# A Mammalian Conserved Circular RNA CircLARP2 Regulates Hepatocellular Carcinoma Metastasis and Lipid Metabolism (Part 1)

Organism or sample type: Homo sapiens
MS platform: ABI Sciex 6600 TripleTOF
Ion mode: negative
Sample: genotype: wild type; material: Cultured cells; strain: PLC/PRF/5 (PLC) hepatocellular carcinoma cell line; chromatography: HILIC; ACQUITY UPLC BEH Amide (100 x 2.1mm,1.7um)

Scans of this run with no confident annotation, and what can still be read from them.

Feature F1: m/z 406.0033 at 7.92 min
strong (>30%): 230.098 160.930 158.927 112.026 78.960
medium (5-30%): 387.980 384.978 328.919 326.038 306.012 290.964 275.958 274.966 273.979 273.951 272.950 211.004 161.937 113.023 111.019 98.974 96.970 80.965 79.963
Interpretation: Reads as inorganic or metal-containing ion. (p = 0.65)

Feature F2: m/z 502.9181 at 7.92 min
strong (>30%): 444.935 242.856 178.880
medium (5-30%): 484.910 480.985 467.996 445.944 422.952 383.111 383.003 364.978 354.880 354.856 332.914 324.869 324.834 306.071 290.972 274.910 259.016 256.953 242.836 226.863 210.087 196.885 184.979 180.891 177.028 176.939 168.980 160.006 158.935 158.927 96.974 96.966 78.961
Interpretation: Reads as inorganic or metal-containing ion. (p = 0.65)

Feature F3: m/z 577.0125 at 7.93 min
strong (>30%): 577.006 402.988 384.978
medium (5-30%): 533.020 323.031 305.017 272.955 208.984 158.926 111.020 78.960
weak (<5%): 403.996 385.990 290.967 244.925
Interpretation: Likely formula C15H20N2O18P2 ([M-H]-, ion C15H19N2O18P2-).

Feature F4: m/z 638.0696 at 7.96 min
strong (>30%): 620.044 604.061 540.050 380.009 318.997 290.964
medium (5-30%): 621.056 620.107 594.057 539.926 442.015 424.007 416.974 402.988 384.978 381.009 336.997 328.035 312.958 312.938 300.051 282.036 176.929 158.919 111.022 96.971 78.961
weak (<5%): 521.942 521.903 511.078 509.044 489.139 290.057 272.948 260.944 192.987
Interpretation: Tentative composition C17H26N3O19P2-. Another ion of the same compound would help confirm this. (p = 0.61) The spectrum may be mixed.
Annotated peaks: 111.022 C2H8O3P-

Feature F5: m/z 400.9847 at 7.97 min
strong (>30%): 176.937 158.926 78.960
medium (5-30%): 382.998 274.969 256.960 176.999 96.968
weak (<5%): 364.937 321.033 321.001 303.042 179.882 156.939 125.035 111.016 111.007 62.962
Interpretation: Reads as inorganic or metal-containing ion. (p = 0.65)

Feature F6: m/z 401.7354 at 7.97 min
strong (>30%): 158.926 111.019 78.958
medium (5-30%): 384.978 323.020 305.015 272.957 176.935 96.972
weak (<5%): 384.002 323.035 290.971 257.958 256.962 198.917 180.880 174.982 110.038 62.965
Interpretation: Reads as inorganic or metal-containing ion. (p = 0.80)

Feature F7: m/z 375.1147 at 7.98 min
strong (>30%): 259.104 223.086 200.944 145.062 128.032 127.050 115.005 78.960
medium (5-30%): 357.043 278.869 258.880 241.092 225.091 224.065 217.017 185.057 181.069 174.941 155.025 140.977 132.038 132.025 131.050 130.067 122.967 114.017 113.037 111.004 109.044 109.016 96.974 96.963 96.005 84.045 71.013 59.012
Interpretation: Low-mass fragments fit 130.067 C9H8N-, 71.013 C3H3O2-. The spectrum may be mixed.

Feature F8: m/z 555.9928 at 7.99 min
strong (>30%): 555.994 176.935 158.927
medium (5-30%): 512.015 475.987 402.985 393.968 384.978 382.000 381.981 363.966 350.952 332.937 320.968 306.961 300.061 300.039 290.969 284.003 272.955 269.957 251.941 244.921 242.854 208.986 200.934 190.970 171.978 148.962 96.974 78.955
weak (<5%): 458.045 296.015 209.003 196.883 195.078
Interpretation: Reads as inorganic or metal-containing ion. (p = 0.65)

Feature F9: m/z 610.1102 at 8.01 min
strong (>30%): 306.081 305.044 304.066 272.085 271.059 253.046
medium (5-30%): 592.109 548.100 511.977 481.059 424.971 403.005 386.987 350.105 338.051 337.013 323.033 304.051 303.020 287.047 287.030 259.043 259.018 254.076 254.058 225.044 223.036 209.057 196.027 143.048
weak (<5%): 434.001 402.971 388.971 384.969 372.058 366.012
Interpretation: Tentative formulas, best first: C29H25NO12P- 0.09.

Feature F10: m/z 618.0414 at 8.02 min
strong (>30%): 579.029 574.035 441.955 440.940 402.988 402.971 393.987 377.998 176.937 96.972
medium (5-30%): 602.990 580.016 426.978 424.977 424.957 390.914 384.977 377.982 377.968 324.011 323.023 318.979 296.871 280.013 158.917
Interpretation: Reads as inorganic or metal-containing ion. (p = 0.65)

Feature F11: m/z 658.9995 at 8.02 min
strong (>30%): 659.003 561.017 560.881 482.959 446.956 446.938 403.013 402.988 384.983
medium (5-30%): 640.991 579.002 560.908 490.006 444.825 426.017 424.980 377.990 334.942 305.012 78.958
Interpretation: Reads as inorganic or metal-containing ion. (p = 0.65)

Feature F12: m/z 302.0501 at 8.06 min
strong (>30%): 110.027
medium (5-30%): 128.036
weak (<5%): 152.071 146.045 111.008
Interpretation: Likely formula C11H13NO9 ([M-H]-, ion C11H12NO9-). Some main peaks are unassigned, so the spectrum may be mixed.

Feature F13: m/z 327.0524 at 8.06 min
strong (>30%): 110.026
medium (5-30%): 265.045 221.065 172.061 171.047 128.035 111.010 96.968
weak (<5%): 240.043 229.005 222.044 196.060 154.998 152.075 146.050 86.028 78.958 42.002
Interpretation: Low-mass fragments fit 111.010 C5H3O3-, 110.026 C5H4NO2-.

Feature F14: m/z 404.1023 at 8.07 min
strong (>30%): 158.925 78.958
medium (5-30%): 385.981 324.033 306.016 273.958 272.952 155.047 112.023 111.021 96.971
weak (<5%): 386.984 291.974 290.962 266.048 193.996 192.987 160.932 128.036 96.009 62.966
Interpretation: Tentative composition C16H24NO7P2-. Some main peaks are unassigned, so the spectrum may be mixed. The spectrum may be mixed.

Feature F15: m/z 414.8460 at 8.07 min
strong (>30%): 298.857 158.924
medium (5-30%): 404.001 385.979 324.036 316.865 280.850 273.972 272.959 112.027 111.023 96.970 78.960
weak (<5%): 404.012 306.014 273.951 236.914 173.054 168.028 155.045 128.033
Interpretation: Reads as inorganic or metal-containing ion. (p = 0.65)

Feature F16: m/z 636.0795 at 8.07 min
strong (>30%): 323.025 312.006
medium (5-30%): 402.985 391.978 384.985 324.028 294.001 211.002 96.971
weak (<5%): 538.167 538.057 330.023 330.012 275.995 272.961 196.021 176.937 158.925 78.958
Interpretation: Tentative composition C18H28N3O18P2-. Likely class: Pyrimidine nucleotides. (p = 0.59).
Annotated peaks: 78.958 O3P-; 96.971 H2O4P-
Ranked candidates: NC1C(OP(=O)(O)OP(=O)(O)OCC2OC(n3ccc(=O)[nH]c3=O)C(O)C2O)OC(CO)C(O)C1OC(=O)CCO as [M-H]- (0.21); CC(OC1C(N)C(OP(=O)(O)OP(=O)(O)OCC2OC(n3ccc(=O)[nH]c3=O)C(O)C2O)OC(CO)C1O)C(=O)O as [M-H]- (0.07); CC(=O)NC1C(OP(=O)(O)OP(=O)(O)OCC2OC(n3ccc(=O)[nH]c3=O)C(O)C2O)OC(C)C(O)C1O as [M+HCOO]- (0.04); CC(=O)NC1C(O)C(O)C(CO)OC1C(O)OP(=O)(O)OP(=O)(O)OCC1OC(n2ccc(=O)[nH]c2=O)C(O)C1O as [M-H]- (0.04); other (0.64)
